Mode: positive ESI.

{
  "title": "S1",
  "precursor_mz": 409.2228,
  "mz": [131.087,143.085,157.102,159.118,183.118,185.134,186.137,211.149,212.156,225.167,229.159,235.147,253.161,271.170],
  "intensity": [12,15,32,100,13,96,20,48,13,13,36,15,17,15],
  "ion": ["","","C12H13+","C12H15+","C14H15+","C14H17+","","C16H19+","C16H20+•","","C16H21O+","","","C18H23O2+"]
}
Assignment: Tentative composition C22H33O7+. Eluted at 4.0 min.

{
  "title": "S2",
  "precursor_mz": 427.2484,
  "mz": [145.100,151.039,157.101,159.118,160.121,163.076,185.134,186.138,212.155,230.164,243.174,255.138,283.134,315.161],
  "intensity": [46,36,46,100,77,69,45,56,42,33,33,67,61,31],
  "ion": ["","C8H7O3+","C12H13+","C12H15+","","C10H11O2+","C14H17+","","","","","C17H19O2+","C18H19O3+","C19H23O4+"]
}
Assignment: Tentative composition C26H35O5+. Eluted at 4.1 min.
Ranked candidates for C26H34O5 [M+H]+: 38% CC(=O)OC1CCC2(C)C(CCC3C2CCC2(C)C(c4ccc(=O)oc4)CC4OC432)C1; 3% CC(=O)C1C(c2ccc(=O)oc2)C2(C)CCC3C(CCC4CC(O)CCC43C)C23OC13; 59% none of these

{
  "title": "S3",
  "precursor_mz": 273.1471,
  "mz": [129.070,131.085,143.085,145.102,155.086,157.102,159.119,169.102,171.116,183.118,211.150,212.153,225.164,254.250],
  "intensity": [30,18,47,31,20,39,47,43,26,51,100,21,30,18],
  "ion": ["C10H9+","C10H11+","C11H11+","C11H13+","C12H11+","C12H13+","","C13H13+","","C14H15+ (CH7NaO3 lost)","","","",""]
}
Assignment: Tentative composition C15H22NaO3+. Eluted at 4.1 min.

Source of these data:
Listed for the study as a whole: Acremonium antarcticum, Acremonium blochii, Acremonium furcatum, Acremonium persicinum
Acquired on: impact HD
Study design: Fungal isolates from a culture collection were grown on a Cheerios-based medium and profiled by LC-MS/MS for molecular networking. The runs include many fungal isolates, medium-only Cheerios controls, blanks and pooled QC.
Preparation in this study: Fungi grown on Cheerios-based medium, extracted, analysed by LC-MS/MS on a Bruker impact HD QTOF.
Medium: Cheerios-based medium
Method: LC-MS/MS, Bruker impact HD
Data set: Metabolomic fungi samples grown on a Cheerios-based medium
Tags: Metabolomic, fungi, Microbes, Cheerios
